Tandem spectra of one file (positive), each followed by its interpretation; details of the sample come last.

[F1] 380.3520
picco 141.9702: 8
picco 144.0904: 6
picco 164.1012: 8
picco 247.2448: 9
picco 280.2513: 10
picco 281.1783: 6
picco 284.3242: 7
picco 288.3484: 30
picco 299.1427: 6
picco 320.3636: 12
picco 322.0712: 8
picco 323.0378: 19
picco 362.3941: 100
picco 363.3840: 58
Composition C22H47NNaO2+; not identified further. This ion alone may not settle the call. Some main peaks are unassigned, so the spectrum may be mixed. Observed at 11.7 min.

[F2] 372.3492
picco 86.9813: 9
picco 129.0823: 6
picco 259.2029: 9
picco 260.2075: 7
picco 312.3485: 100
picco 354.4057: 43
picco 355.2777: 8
Tentative composition C22H46NO3+. This scan alone may not settle the call. Observed at 11.6 min.

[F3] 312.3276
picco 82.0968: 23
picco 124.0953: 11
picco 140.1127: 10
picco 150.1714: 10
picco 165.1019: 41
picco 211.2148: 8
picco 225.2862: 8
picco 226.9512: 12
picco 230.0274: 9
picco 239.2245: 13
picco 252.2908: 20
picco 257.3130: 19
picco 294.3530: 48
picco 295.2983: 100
Tentative composition C20H42NO+. Some main peaks are unassigned, so the spectrum may be mixed. Observed at 11.8 min.

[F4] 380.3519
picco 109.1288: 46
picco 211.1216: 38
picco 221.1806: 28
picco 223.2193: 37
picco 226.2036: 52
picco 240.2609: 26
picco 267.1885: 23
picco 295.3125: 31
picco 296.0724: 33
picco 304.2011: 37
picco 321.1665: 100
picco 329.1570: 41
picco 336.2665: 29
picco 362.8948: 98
Tentative composition C22H47NNaO2+. This ion alone may not settle the call. Some main peaks are unassigned, so the spectrum may be mixed. Observed at 11.5 min.

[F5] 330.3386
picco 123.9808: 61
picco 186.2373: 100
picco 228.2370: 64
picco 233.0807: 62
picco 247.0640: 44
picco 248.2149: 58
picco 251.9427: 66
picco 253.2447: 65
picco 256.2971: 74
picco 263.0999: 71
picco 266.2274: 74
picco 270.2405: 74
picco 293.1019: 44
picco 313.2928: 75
Tentative composition C20H44NO2+. Some main peaks are unassigned, so the spectrum may be mixed. Observed at 11.6 min.

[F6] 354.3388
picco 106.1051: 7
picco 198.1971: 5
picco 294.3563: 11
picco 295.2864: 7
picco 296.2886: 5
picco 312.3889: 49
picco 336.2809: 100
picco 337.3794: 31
Tentative composition C22H44NO2+. This scan alone may not settle the call. Some main peaks are unassigned, so the spectrum may be mixed. Observed at 11.7 min.

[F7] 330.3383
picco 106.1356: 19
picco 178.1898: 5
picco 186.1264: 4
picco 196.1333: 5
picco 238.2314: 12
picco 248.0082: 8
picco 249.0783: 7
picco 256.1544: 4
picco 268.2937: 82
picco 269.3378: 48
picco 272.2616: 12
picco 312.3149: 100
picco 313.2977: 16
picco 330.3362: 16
Tentative composition C20H44NO2+. Some main peaks are unassigned, so the spectrum may be mixed. Observed at 11.9 min.

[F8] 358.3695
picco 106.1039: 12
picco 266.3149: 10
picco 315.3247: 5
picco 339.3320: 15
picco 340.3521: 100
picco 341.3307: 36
Tentative composition C22H48NO2+. This scan alone may not settle the call. Observed at 11.9 min.

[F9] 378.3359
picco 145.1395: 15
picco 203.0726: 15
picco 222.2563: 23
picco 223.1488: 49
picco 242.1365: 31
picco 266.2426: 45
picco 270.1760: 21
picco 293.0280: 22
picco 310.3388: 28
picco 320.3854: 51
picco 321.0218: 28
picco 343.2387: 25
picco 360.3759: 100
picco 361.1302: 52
Composition C22H45NNaO2+; not identified further. This ion alone may not settle the call. Some main peaks are unassigned, so the spectrum may be mixed. Observed at 11.8 min.

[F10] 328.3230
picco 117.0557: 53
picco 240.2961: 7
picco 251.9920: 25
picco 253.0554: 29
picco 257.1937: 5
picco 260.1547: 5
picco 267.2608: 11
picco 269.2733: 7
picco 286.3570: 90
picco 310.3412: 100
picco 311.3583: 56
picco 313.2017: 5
Tentative composition C20H42NO2+. Some main peaks are unassigned, so the spectrum may be mixed. Observed at 11.7 min.

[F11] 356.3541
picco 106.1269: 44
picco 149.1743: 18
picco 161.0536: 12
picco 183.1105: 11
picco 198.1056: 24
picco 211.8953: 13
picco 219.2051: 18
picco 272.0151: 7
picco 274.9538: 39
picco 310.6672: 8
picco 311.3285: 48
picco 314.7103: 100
Composition C22H46NO2+; not identified further. Some main peaks are unassigned, so the spectrum may be mixed. Observed at 11.7 min.

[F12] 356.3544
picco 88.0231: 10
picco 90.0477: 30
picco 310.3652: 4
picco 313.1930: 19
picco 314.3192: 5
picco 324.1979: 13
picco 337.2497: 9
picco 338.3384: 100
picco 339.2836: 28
Tentative composition C22H46NO2+. Observed at 11.6 min.

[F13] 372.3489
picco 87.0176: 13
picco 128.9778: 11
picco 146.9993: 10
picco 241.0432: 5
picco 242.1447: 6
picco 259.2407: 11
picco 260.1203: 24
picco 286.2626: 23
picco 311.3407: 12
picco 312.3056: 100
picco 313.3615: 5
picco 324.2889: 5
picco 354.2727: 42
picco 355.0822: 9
Tentative composition C22H46NO3+. Some main peaks are unassigned, so the spectrum may be mixed. Observed at 12.0 min.

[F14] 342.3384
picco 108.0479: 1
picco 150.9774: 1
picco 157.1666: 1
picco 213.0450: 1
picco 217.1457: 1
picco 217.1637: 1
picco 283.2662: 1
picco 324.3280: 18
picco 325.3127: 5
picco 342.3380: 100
Composition C21H44NO2+; not identified further. This scan alone may not settle the call. Confidence 0.96. Observed at 11.5 min.
Assigned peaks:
- 324.3280: C21H42NO+ (loss of H2O)
- 325.3127: C21H41O2+ (loss of NH3)
- 342.3380: precursor
Candidates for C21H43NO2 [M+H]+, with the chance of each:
- N-[(2R)-1-hydroxy-3-methylbutan-2-yl]hexadecanamide, CCCCCCCCCCCCCCCC(=O)NC(CO)C(C)C 0.14
- NAE 19:0, CCCCCCCCCCCCCCCCCCC(=O)NCCO 0.04
- something else 0.82

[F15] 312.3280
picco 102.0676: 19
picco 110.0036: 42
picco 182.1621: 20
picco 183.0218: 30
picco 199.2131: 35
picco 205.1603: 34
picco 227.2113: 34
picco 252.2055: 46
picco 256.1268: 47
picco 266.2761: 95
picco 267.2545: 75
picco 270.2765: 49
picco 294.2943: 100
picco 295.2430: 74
Tentative composition C20H42NO+. Some main peaks are unassigned, so the spectrum may be mixed. Observed at 11.6 min.

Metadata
Sample origin: Homo sapiens
Instrument: LTQ Orbitrap Velos
This injection: strain: HEK293T; material: cells; treatment: viral protein NSP5 plasmid; time: 48 h
Study: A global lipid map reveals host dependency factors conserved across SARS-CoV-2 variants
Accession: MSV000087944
